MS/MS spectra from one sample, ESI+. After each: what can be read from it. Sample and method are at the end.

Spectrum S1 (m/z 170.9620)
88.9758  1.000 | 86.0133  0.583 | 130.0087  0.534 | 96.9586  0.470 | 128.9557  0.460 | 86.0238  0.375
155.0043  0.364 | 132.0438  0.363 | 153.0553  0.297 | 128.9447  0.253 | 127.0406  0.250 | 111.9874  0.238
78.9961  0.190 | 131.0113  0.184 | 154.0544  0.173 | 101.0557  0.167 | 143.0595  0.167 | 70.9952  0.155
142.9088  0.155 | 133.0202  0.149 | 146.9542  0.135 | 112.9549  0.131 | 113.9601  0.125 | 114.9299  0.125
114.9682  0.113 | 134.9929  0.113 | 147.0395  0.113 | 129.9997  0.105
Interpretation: Unassigned. Eluted at 89 s.

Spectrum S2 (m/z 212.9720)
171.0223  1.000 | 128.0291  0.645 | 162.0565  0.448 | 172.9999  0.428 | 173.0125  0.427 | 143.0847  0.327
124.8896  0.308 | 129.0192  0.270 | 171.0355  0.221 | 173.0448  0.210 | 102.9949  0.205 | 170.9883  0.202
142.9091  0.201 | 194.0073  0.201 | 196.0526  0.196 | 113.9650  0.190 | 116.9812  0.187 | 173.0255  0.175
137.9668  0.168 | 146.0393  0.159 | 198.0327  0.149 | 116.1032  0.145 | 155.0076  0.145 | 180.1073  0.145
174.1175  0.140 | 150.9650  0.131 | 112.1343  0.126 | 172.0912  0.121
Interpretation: Unknown. Eluted at 91 s.

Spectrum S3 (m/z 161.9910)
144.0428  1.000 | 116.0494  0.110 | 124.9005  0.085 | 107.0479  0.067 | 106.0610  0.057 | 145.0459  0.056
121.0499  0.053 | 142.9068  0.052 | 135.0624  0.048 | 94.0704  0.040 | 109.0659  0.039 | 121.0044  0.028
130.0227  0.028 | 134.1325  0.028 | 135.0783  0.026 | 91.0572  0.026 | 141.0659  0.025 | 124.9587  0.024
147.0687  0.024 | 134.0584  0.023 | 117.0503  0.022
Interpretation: Unassigned. Eluted at 97 s.

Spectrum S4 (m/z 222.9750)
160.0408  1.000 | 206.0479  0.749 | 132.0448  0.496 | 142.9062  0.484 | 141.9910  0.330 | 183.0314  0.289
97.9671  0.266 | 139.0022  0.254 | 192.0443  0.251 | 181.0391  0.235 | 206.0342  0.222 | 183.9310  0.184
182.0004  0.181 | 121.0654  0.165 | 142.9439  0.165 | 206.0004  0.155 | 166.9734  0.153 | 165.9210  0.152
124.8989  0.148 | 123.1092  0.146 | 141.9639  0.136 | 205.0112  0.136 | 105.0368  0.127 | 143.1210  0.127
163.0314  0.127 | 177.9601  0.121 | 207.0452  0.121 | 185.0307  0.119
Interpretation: Unknown. Eluted at 99 s.

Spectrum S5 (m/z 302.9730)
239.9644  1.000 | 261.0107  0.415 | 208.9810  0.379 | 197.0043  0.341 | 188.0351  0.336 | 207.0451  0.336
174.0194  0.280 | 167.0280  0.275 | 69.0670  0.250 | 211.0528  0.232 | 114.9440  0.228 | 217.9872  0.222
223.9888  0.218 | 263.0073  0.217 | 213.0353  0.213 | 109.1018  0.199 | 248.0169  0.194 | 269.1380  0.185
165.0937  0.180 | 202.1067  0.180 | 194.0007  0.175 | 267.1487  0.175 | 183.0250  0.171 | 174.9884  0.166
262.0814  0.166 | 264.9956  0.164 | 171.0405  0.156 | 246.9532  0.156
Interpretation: No annotation. Eluted at 105 s.

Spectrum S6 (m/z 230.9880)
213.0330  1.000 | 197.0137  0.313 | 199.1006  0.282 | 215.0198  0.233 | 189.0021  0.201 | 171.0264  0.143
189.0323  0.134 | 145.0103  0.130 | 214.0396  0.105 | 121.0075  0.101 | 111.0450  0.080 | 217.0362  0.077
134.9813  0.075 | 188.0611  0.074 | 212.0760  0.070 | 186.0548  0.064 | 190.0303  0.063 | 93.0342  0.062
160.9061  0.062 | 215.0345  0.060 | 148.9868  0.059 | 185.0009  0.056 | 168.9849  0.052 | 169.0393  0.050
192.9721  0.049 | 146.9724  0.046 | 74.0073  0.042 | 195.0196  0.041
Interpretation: Unknown. Eluted at 105 s.

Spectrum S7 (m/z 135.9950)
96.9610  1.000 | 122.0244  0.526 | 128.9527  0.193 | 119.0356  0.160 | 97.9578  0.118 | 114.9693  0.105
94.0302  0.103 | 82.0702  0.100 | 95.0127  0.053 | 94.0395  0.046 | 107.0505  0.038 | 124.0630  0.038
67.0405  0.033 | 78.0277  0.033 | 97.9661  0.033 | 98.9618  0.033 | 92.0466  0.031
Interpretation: No confident match or formula. Eluted at 106 s.

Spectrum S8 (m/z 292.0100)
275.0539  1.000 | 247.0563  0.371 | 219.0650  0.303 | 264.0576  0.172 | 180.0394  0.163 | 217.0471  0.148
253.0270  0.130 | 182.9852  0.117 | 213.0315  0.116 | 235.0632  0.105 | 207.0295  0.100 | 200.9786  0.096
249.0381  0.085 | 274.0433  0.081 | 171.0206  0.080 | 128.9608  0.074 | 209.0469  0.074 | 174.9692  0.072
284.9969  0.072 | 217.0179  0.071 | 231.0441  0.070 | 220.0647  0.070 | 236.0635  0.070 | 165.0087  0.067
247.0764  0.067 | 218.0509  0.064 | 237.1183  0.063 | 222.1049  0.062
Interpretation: No annotation. Eluted at 109 s.

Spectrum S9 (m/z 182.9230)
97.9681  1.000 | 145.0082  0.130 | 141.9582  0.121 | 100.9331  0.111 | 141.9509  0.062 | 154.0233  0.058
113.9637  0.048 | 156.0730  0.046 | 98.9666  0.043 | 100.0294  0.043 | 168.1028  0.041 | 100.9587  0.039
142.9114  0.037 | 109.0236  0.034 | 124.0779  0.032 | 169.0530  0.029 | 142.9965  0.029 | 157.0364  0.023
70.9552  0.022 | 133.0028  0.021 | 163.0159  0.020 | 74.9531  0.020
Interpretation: Reads as inorganic or metal-containing ion. Eluted at 115 s.

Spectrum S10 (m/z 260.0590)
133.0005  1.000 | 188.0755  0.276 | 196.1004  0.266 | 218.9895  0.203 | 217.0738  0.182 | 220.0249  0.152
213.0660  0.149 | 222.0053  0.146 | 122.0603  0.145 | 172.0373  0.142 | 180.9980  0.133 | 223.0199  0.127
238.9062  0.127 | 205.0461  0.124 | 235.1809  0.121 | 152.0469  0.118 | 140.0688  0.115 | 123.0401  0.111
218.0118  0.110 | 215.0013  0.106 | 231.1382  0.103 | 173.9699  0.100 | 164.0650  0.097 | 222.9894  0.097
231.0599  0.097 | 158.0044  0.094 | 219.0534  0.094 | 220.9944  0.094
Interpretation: Mass differences fit C3H6 to 218.0118, C2H7N to 215.0013. By mass alone: 122.0603 C7H8NO+. Eluted at 119 s.

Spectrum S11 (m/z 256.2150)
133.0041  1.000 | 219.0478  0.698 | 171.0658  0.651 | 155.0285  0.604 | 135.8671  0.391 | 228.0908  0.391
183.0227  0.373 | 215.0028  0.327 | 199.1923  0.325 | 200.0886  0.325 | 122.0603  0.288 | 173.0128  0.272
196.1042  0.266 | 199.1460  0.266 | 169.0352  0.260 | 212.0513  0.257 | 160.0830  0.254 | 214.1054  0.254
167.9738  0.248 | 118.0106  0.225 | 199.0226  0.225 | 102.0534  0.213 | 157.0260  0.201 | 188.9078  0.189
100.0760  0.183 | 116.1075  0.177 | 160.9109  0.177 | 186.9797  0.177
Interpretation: Not annotated. Eluted at 120 s.

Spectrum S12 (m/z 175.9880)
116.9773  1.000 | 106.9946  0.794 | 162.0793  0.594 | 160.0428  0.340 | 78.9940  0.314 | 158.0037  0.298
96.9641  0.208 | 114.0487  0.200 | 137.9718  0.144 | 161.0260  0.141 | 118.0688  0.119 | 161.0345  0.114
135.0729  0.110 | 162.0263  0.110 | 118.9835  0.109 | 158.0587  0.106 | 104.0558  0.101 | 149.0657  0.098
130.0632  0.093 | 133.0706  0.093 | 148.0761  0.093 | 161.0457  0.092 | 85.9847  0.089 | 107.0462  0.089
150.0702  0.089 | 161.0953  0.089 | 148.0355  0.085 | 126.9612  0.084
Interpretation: No annotation. Eluted at 123 s.

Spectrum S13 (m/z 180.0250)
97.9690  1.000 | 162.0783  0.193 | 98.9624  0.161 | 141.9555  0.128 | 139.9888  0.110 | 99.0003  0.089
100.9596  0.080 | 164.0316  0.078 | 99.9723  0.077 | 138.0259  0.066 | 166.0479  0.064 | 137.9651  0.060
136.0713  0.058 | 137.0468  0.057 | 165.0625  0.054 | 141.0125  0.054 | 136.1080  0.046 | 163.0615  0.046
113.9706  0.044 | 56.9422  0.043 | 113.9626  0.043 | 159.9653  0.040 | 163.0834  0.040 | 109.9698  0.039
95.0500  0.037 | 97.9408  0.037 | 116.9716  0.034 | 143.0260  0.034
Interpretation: Reads as inorganic or metal-containing ion. This scan alone may not settle the call. Eluted at 123 s.

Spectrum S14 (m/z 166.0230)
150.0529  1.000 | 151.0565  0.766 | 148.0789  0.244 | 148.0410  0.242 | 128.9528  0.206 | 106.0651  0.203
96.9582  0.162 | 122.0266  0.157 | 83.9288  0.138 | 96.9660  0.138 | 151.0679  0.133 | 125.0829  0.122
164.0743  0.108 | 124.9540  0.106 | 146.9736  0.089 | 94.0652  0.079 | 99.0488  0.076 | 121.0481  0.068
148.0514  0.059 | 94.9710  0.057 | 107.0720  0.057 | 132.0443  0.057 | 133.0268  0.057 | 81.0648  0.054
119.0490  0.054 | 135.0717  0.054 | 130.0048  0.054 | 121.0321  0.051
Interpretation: No confident match or formula. Eluted at 127 s.

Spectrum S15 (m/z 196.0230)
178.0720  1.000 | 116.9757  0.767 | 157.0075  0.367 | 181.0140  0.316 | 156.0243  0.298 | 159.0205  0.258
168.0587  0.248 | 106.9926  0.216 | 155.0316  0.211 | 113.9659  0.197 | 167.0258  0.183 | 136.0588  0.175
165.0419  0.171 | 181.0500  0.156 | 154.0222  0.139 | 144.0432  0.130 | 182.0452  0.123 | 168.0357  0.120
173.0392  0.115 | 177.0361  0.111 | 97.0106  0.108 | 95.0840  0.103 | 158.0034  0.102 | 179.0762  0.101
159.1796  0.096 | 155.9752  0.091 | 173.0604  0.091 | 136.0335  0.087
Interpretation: No annotation. Eluted at 130 s.

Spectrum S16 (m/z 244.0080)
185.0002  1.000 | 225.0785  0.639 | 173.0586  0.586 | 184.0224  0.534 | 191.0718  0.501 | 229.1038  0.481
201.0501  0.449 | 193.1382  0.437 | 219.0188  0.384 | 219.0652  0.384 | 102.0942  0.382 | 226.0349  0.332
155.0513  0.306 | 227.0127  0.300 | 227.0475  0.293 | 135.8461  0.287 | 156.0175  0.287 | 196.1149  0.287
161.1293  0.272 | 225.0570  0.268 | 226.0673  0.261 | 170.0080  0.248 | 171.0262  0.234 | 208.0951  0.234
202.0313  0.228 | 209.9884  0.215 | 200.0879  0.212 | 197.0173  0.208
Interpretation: Mass differences fit C2H2O3 to 170.0080. By mass alone: 170.0080 C6H4NO5+. Eluted at 130 s.

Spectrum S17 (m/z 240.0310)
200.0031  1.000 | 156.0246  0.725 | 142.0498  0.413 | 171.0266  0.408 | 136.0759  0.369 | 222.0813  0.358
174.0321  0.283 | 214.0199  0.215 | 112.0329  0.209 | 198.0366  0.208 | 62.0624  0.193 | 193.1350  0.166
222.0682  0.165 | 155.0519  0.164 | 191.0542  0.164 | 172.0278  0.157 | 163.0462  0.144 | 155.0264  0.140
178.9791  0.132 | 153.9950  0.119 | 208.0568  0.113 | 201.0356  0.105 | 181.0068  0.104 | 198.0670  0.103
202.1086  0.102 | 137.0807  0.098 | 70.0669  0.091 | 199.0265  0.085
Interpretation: By mass alone: 142.0498 C6H8NO3+, 136.0759 C8H10NO+. Possible markers: 136.0759 (tyrosine immonium). Eluted at 135 s.

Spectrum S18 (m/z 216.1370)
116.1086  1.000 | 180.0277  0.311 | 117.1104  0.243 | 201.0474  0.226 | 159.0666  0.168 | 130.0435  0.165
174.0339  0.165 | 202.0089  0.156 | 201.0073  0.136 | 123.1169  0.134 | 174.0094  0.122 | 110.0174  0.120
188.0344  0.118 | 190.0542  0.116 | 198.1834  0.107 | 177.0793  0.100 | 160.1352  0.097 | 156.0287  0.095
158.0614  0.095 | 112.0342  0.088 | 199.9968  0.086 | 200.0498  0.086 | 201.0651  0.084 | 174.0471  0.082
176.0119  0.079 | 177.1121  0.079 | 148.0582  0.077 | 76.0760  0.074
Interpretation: By mass alone: 123.1169 C9H15+, 76.0760 C3H10NO+. Eluted at 135 s.

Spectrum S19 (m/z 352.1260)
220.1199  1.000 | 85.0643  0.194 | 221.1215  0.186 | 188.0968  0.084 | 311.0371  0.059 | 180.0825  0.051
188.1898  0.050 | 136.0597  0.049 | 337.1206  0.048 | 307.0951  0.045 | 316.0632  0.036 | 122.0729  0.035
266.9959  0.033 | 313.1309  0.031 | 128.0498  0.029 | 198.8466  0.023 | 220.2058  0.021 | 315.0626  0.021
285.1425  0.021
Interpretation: Tentative composition C14H18N5O6+. Eluted at 136 s.
Candidates for C14H17N5O6 [M+H]+, with the chance of each: CC(=O)OCC(CCn1cnc2nc(N)ncc21)COC(=O)C(=O)O (in silico), p=0.05 | CC(=O)OCC(CCn1cnc2cnc(N)nc21)COC(=O)C(=O)O (in silico), p=0.03 | COC(=O)C(CCCn1cnc2cnc(N)nc21)COC(=O)C(=O)O (in silico), p=0.03 | something else, p=0.89
Peaks: 85.0643 C5H9O+ | 220.1199 C10H14N5O+

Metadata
Organism: Lecanicillium psalliotae
MS platform: Xevo TQ MS
Strain: H35
Medium: brown rice
Project: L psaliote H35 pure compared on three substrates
